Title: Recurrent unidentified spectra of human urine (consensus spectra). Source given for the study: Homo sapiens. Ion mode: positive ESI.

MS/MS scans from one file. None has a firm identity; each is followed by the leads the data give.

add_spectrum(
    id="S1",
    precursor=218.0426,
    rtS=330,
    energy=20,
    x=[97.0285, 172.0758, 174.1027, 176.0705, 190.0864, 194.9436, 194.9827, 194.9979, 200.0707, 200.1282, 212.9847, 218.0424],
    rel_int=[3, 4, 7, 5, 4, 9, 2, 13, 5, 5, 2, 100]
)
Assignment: Small ions: 97.0285 C5H5O2+.

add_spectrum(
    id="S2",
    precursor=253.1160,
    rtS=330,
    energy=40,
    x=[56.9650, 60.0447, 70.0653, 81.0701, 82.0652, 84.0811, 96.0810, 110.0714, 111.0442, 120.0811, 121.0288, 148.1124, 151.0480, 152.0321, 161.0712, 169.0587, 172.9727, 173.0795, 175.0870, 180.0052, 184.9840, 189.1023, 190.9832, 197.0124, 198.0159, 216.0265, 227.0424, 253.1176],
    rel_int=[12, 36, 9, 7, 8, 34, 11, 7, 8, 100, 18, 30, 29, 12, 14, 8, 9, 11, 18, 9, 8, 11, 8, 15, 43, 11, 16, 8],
    annotation=["", "C2H6NO+", "C4H8N+", "C6H9+", "C5H8N+", "C5H10N+", "C6H10N+", "", "C6H7O2+", "C8H10N+", "C7H5O2+", "", "C5H8N2NaO2+", "C5H7NNaO3+", "C9H9N2O+ (CH9NaO3 lost)", "C5H10N2NaO3+ (C5H8O lost)", "", "C6H14NaO4+ (C4H4N2 lost)", "C10H11N2O+ (H7NaO3 lost)", "", "", "", "", "", "", "", "", "precursor"]
)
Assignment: [M+Na]+ of C10H18N2O4; probably valerylglutamine, CCCCC(=O)NC(CCC(N)=O)C(=O)O or a near isomer. Likely class: Carboxylic acids and derivatives. A better scan would help confirm this.
Structure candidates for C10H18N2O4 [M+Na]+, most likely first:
- valerylglutamine, CCCCC(=O)NC(CCC(N)=O)C(=O)O 0.15
- isovalerylglutamine, CC(C)CC(=O)NC(CCC(N)=O)C(=O)O 0.04
- not listed 0.81

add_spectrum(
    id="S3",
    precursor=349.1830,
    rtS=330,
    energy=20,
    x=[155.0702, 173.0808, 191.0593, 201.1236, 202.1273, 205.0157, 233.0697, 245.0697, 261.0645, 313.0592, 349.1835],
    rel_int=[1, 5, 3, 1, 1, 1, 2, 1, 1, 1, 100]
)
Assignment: Tentative composition C14H30NaO8+. This ion alone may not settle the call.

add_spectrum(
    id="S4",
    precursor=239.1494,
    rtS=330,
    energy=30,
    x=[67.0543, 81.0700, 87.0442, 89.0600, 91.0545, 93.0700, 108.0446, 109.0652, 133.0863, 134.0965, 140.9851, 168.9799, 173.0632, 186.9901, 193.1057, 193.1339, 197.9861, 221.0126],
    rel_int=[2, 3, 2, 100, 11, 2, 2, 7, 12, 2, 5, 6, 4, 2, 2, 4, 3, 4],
    annotation=["", "", "", "C4H9O2+", "C7H7+", "", "", "C7H9O+", "C6H13O3+", "", "", "", "", "", "", "", "", ""]
)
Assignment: Tentatively pentaethylene glycol, OCCOCCOCCOCCOCCO or a related isomer (C10H22O6, [M+H]+). Likely class: Organooxygen compounds.
Structure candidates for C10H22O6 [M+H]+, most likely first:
- pentaethylene glycol, OCCOCCOCCOCCOCCO 0.43
- 2-[2-[1-[2-(2-hydroxyethoxy)ethoxy]ethoxy]ethoxy]ethanol, CC(OCCOCCO)OCCOCCO 0.04
- not listed 0.53

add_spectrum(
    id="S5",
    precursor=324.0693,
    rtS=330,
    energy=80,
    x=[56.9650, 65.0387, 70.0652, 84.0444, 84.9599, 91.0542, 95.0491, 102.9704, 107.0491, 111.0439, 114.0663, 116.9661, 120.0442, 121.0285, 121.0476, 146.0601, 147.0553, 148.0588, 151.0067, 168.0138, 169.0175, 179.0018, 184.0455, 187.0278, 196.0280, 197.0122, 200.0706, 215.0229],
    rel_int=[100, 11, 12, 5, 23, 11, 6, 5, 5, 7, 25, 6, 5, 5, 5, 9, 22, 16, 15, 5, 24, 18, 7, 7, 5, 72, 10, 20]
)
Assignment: Likely calcium adduct ion: CaC12H18N3O3S+.

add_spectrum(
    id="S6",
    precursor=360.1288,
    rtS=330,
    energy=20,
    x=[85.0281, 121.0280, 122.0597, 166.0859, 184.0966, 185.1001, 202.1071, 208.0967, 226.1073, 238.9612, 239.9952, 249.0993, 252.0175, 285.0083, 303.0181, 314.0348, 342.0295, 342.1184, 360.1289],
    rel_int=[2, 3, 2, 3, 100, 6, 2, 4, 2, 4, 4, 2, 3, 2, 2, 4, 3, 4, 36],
    annotation=["", "", "", "", "C9H14NO3+", "", "", "", "", "", "", "", "", "", "", "", "", "C15H20NO8+ (H2O lost)", "precursor"]
)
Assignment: Likely formula C15H21NO9 ([M+H]+, ion C15H22NO9+).

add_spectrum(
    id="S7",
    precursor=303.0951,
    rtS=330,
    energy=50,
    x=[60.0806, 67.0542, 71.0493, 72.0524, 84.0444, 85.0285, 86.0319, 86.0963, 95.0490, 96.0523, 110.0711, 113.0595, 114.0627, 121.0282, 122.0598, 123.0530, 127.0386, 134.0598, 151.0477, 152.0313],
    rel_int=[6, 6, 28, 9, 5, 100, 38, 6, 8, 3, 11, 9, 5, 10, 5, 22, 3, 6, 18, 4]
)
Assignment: Small ions: 134.0598 C8H8NO+, 121.0282 C7H5O2+, 113.0595 C6H9O2+, 110.0711 C5H8N3+, 95.0490 C6H7O+, 86.0963 C5H12N+, 85.0285 C4H5O2+, 84.0444 C4H6NO+, 71.0493 C4H7O+, 67.0542 C5H7+, 60.0806 C3H10N+.

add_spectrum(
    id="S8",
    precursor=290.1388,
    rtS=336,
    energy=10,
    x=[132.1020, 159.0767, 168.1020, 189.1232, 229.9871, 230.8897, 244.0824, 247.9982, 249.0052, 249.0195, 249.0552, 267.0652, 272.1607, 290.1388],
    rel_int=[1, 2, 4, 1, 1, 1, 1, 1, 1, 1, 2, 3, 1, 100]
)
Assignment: Likely formula C16H19NO4 ([M+H]+, ion C16H20NO4+).

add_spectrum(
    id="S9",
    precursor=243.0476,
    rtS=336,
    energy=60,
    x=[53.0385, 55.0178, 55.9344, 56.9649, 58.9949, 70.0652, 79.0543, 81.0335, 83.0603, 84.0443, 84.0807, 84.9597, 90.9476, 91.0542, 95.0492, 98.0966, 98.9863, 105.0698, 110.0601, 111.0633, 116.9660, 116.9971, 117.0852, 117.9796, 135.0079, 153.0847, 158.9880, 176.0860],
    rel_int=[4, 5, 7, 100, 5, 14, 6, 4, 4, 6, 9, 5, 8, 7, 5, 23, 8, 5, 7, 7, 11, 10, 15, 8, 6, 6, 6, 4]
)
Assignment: Small ions: 91.0542 C7H7+, 84.0443 C4H6NO+, 79.0543 C6H7+.

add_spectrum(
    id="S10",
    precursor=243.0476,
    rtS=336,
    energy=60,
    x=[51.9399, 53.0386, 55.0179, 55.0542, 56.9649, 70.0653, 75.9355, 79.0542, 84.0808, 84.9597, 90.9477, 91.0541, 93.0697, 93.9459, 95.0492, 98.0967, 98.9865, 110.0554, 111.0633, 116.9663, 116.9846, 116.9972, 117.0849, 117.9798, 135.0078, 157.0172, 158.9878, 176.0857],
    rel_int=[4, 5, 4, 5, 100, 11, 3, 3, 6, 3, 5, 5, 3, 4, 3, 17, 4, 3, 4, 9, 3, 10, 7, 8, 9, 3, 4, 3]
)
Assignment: Small ions: 91.0541 C7H7+, 55.0542 C4H7+.

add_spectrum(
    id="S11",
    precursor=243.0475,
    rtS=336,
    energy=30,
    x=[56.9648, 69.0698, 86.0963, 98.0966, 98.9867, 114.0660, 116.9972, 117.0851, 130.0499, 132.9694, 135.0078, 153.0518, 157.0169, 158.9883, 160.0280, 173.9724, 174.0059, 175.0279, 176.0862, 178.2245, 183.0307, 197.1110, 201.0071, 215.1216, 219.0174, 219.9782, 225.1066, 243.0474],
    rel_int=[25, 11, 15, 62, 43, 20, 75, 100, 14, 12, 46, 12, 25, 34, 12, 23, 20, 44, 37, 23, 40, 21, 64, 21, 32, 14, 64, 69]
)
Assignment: Unknown.

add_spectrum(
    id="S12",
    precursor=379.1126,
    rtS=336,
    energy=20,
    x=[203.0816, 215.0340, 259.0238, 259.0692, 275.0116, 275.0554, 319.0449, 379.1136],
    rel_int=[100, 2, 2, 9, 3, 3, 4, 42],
    annotation=["C11H11N2O2+", "", "", "C11H12N2NaO4+", "", "", "", "precursor"]
)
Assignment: Likely formula C15H20N2O8 ([M+Na]+, ion C15H20N2NaO8+). A better scan would help confirm this.

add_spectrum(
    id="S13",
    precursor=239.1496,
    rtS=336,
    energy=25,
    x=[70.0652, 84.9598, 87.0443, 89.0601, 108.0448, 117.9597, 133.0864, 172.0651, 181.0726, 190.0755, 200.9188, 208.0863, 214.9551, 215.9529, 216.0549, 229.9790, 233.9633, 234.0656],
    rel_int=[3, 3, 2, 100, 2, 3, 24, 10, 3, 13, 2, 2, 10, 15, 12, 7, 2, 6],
    annotation=["", "", "", "C4H9O2+", "", "", "C6H13O3+", "", "", "", "", "", "", "", "", "", "", ""]
)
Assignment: Likely formula C10H22O6 ([M+H]+, ion C10H23O6+).
Structure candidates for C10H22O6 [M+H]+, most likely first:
- pentaethylene glycol, OCCOCCOCCOCCOCCO 0.40
- not listed 0.60

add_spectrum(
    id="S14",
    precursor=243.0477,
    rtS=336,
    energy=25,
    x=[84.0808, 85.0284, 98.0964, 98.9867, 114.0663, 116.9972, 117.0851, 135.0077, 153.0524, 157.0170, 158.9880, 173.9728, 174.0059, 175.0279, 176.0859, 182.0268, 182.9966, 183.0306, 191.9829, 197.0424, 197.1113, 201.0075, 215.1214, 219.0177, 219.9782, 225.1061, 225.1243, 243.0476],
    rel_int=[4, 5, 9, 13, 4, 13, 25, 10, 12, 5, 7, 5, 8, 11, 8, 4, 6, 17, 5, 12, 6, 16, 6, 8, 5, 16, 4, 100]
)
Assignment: Losses from the precursor: CH2O2 to 197.0424. Small ions: 85.0284 C4H5O2+.

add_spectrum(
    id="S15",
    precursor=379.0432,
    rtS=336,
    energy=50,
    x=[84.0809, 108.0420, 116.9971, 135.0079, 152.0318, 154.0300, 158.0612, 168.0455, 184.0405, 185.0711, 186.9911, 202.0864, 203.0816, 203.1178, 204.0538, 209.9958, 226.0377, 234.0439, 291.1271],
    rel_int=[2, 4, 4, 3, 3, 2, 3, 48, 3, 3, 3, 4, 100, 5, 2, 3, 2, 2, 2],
    annotation=["", "C4H7NNaO+", "", "", "", "", "", "", "", "", "", "", "C11H11N2O2+", "", "", "", "", "", ""]
)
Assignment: Likely formula C11H20N2O5S3 ([M+Na]+, ion C11H20N2NaO5S3+). Likely class: Carboxylic acids and derivatives. This ion alone may not settle the call.

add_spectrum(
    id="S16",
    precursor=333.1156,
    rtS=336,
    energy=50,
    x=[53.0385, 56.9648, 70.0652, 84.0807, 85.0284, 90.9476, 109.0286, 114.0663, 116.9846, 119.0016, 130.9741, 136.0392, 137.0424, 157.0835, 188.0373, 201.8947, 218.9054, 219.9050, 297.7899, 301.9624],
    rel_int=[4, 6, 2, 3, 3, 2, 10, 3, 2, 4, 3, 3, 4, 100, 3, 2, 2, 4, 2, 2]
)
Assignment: Losses from the precursor: C6H8O6 to 157.0835. Small ions: 109.0286 C6H5O2+.

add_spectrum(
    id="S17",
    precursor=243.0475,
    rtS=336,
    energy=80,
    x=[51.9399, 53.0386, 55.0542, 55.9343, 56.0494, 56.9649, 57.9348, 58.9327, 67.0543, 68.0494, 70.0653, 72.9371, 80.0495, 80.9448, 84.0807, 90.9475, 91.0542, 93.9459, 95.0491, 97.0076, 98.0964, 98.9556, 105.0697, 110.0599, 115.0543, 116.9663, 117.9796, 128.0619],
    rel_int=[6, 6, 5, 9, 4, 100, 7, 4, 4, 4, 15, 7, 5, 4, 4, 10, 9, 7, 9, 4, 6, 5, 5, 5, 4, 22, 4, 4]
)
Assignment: Small ions: 91.0542 C7H7+, 80.0495 C5H6N+, 53.0386 C4H5+.

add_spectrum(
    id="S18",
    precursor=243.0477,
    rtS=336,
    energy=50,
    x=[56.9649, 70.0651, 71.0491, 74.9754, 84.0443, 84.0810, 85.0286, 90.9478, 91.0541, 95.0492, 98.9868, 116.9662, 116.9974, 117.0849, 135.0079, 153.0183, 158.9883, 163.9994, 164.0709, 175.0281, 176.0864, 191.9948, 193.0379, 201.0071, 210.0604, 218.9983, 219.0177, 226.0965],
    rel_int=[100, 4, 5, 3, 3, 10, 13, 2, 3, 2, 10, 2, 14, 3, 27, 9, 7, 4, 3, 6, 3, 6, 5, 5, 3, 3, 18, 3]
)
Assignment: Small ions: 85.0286 C4H5O2+.

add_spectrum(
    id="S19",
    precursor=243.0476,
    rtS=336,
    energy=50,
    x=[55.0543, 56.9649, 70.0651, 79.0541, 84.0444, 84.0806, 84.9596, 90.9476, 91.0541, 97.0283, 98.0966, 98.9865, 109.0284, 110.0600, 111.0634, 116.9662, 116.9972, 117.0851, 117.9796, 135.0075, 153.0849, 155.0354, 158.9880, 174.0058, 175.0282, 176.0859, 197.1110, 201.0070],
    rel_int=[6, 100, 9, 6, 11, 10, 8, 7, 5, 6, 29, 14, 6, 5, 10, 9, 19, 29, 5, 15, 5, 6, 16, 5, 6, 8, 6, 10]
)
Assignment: Small ions: 97.0283 C5H5O2+, 91.0541 C7H7+, 84.0444 C4H6NO+, 79.0541 C6H7+, 55.0543 C4H7+.
